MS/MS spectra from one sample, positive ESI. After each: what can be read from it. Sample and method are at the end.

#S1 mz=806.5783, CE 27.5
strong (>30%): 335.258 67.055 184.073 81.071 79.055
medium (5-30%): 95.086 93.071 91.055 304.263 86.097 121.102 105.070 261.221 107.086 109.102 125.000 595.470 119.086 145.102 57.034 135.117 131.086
Low-mass fragments fit 145.102 C11H13+, 135.117 C10H15+, 131.086 C10H11+, 121.102 C9H13+, 119.086 C9H11+, 109.102 C8H13+, 107.086 C8H11+, 105.070 C8H9+, 95.086 C7H11+, 93.071 C7H9+, 86.097 C5H12N+.

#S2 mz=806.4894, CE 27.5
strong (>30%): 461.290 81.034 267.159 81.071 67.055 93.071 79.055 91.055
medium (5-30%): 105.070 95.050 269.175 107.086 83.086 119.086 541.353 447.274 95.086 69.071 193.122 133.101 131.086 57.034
Low-mass fragments fit 133.101 C10H13+, 131.086 C10H11+, 119.086 C9H11+, 107.086 C8H11+, 105.070 C8H9+, 95.086 C7H11+, 95.050 C6H7O+, 93.071 C7H9+, 91.055 C7H7+. Commonly read as 91.055 (benzyl or tropylium), though other structures fit.

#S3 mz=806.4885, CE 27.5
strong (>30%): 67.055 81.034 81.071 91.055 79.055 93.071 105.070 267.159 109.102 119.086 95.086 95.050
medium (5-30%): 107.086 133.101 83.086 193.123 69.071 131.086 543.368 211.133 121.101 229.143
Low-mass fragments fit 133.101 C10H13+, 131.086 C10H11+, 121.101 C9H13+, 119.086 C9H11+, 109.102 C8H13+, 107.086 C8H11+, 105.070 C8H9+, 95.086 C7H11+, 95.050 C6H7O+, 93.071 C7H9+, 91.055 C7H7+. Commonly read as 91.055 (benzyl or tropylium), though other structures fit.

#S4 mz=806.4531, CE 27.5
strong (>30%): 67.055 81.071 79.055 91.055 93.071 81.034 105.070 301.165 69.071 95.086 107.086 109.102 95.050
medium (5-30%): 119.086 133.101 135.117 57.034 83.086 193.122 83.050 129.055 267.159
Best ion formula, uncertain: C39H68NO16+.
Peak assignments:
  57.034 C3H5O+
  67.055 C5H7+
  69.071 C5H9+
  79.055 C6H7+
  81.034 C5H5O+
  81.071 C6H9+
  83.050 C5H7O+
  83.086 C6H11+
  91.055 C7H7+
  93.071 C7H9+
  95.050 C6H7O+
  95.086 C7H11+
  105.070 C8H9+
  107.086 C8H11+
  109.102 C8H13+
  119.086 C9H11+
  129.055 C6H9O3+
  133.101 C10H13+
  135.117 C10H15+
  193.122 C12H17O2+
  267.159 C15H23O4+
  301.165 C15H25O6+

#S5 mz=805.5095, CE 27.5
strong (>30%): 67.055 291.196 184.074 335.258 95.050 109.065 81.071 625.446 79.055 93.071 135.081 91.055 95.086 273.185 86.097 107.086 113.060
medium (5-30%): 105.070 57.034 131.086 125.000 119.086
Neutral losses: C6H12O6 to 625.446. Low-mass fragments fit 135.081 C9H11O+, 131.086 C10H11+, 119.086 C9H11+, 113.060 C6H9O2+, 109.065 C7H9O+, 107.086 C8H11+, 105.070 C8H9+, 95.086 C7H11+, 95.050 C6H7O+, 93.071 C7H9+, 91.055 C7H7+. Commonly read as 91.055 (benzyl or tropylium), though other structures fit.

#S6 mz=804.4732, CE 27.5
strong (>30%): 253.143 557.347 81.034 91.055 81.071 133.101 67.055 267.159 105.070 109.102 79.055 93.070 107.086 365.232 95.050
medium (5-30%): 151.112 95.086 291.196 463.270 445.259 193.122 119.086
Ion C40H70NO15+, likely [M+NH4]+ of C40H66O15; structure open.
Peak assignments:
  67.055 C5H7+
  79.055 C6H7+
  81.034 C5H5O+
  81.071 C6H9+
  91.055 C7H7+
  93.070 C7H9+
  95.050 C6H7O+
  95.086 C7H11+
  105.070 C8H9+
  107.086 C8H11+
  109.102 C8H13+
  119.086 C9H11+
  133.101 C10H13+
  151.112 C10H15O+
  193.122 C12H17O2+
  253.143 C14H21O4+
  267.159 C15H23O4+
  291.196 C18H27O3+
  365.232 C21H33O5+
  463.270 C26H39O7+

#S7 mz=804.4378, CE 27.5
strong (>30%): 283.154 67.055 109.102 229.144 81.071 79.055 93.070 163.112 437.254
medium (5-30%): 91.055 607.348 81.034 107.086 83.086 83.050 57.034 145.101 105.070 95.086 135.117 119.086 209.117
Best ion formula, uncertain: C39H66NO16+.
Peak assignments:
  57.034 C3H5O+
  67.055 C5H7+
  79.055 C6H7+
  81.034 C5H5O+
  81.071 C6H9+
  83.050 C5H7O+
  83.086 C6H11+
  91.055 C7H7+
  93.070 C7H9+
  95.086 C7H11+
  105.070 C8H9+
  107.086 C8H11+
  109.102 C8H13+
  119.086 C9H11+
  135.117 C10H15+
  145.101 C11H13+
  163.112 C11H15O+
  209.117 C12H17O3+
  229.144 C12H21O4+
  283.154 C15H23O5+
  437.254 C24H37O7+
  607.348 C33H51O10+ (C6H15NO6 lost)

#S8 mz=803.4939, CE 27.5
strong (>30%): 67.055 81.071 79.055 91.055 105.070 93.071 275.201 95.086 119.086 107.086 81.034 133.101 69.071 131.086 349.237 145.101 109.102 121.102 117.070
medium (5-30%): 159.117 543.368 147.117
Low-mass fragments fit 159.117 C12H15+, 147.117 C11H15+, 145.101 C11H13+, 133.101 C10H13+, 131.086 C10H11+, 121.102 C9H13+, 119.086 C9H11+, 117.070 C9H9+, 109.102 C8H13+, 107.086 C8H11+, 105.070 C8H9+, 95.086 C7H11+, 93.071 C7H9+, 91.055 C7H7+. Commonly read as 91.055 (benzyl or tropylium), though other structures fit.

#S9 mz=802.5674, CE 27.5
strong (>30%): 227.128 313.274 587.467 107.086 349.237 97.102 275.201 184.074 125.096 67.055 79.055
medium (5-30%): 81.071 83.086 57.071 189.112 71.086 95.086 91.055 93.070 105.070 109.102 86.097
Low-mass fragments fit 125.096 C8H13O+, 109.102 C8H13+, 107.086 C8H11+, 105.070 C8H9+, 97.102 C7H13+, 95.086 C7H11+, 93.070 C7H9+, 91.055 C7H7+, 86.097 C5H12N+, 83.086 C6H11+. Commonly read as 91.055 (benzyl or tropylium), though other structures fit.

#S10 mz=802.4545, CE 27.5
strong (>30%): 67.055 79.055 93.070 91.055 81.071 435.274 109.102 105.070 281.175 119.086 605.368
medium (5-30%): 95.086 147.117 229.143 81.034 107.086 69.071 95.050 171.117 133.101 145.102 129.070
Low-mass fragments fit 171.117 C13H15+, 147.117 C11H15+, 145.102 C11H13+, 133.101 C10H13+, 129.070 C10H9+, 119.086 C9H11+, 109.102 C8H13+, 107.086 C8H11+, 105.070 C8H9+, 95.086 C7H11+, 95.050 C6H7O+, 93.070 C7H9+, 91.055 C7H7+. Commonly read as 91.055 (benzyl or tropylium), though other structures fit.

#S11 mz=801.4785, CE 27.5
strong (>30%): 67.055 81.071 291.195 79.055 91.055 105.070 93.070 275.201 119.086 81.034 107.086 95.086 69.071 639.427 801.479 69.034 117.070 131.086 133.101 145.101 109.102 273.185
Neutral losses: C6H10O5 to 639.427. Low-mass fragments fit 145.101 C11H13+, 133.101 C10H13+, 131.086 C10H11+, 119.086 C9H11+, 117.070 C9H9+, 109.102 C8H13+, 107.086 C8H11+, 105.070 C8H9+, 95.086 C7H11+, 93.070 C7H9+, 91.055 C7H7+, 81.071 C6H9+. Commonly read as 91.055 (benzyl or tropylium), though other structures fit.

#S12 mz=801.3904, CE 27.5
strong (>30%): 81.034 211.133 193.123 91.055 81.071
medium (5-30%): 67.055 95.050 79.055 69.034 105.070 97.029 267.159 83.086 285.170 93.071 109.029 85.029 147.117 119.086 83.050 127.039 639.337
Best ion formula, uncertain: C39H61O17+.
Peak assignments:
  67.055 C5H7+
  69.034 C4H5O+
  79.055 C6H7+
  81.034 C5H5O+
  81.071 C6H9+
  83.050 C5H7O+
  83.086 C6H11+
  85.029 C4H5O2+
  91.055 C7H7+
  93.071 C7H9+
  95.050 C6H7O+
  97.029 C5H5O2+
  105.070 C8H9+
  109.029 C6H5O2+
  119.086 C9H11+
  127.039 C6H7O3+
  147.117 C11H15+
  193.123 C12H17O2+
  211.133 C12H19O3+
  267.159 C15H23O4+
  285.170 C15H25O5+
  639.337 C33H51O12+ (C6H10O5 lost)

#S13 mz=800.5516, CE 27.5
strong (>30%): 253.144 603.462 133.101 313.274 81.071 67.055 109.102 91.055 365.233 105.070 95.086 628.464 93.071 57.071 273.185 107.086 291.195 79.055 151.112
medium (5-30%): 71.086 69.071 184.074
Low-mass fragments fit 151.112 C10H15O+, 133.101 C10H13+, 109.102 C8H13+, 107.086 C8H11+, 105.070 C8H9+, 95.086 C7H11+, 93.071 C7H9+, 91.055 C7H7+. Commonly read as 91.055 (benzyl or tropylium), though other structures fit.

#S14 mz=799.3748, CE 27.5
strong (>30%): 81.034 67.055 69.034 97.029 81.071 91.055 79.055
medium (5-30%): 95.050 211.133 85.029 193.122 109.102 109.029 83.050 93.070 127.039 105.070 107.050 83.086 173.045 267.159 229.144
Low-mass fragments fit 173.045 C7H9O5+, 127.039 C6H7O3+, 109.102 C8H13+, 109.029 C6H5O2+, 107.050 C7H7O+, 105.070 C8H9+, 97.029 C5H5O2+, 95.050 C6H7O+, 93.070 C7H9+, 91.055 C7H7+. Commonly read as 91.055 (benzyl or tropylium), though other structures fit.

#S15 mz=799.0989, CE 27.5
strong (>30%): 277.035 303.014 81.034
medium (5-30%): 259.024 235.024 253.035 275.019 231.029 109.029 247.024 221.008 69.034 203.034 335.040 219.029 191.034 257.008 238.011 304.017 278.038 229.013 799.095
Ion C35H27O22+, likely [M+H]+ of C35H26O22; structure open. Class: Tannins.
Peak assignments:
  69.034 C4H5O+
  81.034 C5H5O+
  109.029 C6H5O2+
  191.034 C10H7O4+
  203.034 C11H7O4+
  219.029 C11H7O5+
  231.029 C12H7O5+
  235.024 C11H7O6+
  247.024 C12H7O6+
  253.035 C11H9O7+
  259.024 C13H7O6+
  275.019 C13H7O7+
  277.035 C13H9O7+
  335.040 C15H11O9+
  799.095 C35H27O22+ (precursor)

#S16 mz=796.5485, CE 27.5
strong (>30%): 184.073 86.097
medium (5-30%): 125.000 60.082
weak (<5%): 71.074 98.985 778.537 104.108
Ion C44H79NO9P+, likely [M+H]+ of C44H78NO9P; structure open. Class: Glycerophospholipids.
Peak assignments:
  60.082 C3H10N+
  86.097 C5H12N+
  98.985 H4O4P+
  125.000 C2H6O4P+
  184.073 C5H15NO4P+

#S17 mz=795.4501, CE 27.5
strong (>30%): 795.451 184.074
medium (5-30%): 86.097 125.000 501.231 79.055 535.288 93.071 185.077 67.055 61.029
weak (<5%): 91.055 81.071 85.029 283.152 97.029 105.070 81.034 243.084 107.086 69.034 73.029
Low-mass fragments fit 107.086 C8H11+, 105.070 C8H9+, 97.029 C5H5O2+, 93.071 C7H9+, 91.055 C7H7+, 86.097 C5H12N+, 85.029 C4H5O2+.

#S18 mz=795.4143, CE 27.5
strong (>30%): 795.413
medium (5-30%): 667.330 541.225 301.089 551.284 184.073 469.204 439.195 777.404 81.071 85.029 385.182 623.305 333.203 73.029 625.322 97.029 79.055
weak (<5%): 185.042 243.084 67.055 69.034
Neutral losses: H2O to 777.404. Low-mass fragments fit 97.029 C5H5O2+, 85.029 C4H5O2+.

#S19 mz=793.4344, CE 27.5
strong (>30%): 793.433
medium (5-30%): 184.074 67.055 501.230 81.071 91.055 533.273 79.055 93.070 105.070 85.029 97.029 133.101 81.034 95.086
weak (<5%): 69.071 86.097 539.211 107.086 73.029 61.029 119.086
Low-mass fragments fit 133.101 C10H13+, 119.086 C9H11+, 107.086 C8H11+, 105.070 C8H9+, 97.029 C5H5O2+, 95.086 C7H11+, 93.070 C7H9+, 91.055 C7H7+, 86.097 C5H12N+, 79.055 C6H7+. Commonly read as 91.055 (benzyl or tropylium), though other structures fit.

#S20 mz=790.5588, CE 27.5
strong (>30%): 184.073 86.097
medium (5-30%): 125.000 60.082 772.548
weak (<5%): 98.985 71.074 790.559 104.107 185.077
A weak lead: PC 34:2;O2, C42H80NO10P, [M+H]+.
Peak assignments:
  60.082 C3H10N+
  86.097 C5H12N+
  98.985 H4O4P+
  125.000 C2H6O4P+
  184.073 C5H15NO4P+
  772.548 C42H79NO9P+ (H2O lost)
  790.559 C42H81NO10P+ (precursor)

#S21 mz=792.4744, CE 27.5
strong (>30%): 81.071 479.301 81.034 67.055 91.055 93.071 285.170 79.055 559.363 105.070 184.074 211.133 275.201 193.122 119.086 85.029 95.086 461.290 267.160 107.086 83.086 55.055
Low-mass fragments fit 119.086 C9H11+, 107.086 C8H11+, 105.070 C8H9+, 93.071 C7H9+, 91.055 C7H7+. Commonly read as 91.055 (benzyl or tropylium), though other structures fit.

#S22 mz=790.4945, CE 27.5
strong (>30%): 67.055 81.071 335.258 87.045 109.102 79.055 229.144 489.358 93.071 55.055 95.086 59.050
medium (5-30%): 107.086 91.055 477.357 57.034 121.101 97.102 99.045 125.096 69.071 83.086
Low-mass fragments fit 125.096 C8H13O+, 121.101 C9H13+, 109.102 C8H13+, 107.086 C8H11+, 99.045 C5H7O2+, 97.102 C7H13+, 95.086 C7H11+, 93.071 C7H9+, 91.055 C7H7+. Commonly read as 91.055 (benzyl or tropylium), though other structures fit.

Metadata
Source given for the study: Toxicodendron succedaneum
Mass spectrometer: Q Exactive
Title: Reference metabolome of Toxicodendron succedaneum, several tissues, redundant spectra removed
